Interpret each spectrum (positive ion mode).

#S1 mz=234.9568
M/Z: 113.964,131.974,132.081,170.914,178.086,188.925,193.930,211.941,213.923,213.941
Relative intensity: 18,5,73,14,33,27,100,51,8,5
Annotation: Reads as inorganic or metal-containing ion. Elutes at 1.0 min.

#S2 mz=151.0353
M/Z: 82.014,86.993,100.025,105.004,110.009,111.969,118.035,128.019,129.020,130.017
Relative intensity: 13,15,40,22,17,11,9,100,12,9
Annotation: Reads as magnesium adduct ion (MgC5H7N2O2+). Elutes at 1.1 min.

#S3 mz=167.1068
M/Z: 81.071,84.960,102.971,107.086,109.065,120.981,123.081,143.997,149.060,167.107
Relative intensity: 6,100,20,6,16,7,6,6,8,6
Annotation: Ion C10H15O2+, likely [M+H]+ of C10H14O2; structure open. Some main peaks are unassigned, so the spectrum may be mixed. Elutes at 1.1 min.

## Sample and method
Organism or sample type: Homo sapiens
Acquired on: Q Exactive
Study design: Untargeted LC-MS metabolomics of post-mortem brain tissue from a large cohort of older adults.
Material: brain tissue
Dataset: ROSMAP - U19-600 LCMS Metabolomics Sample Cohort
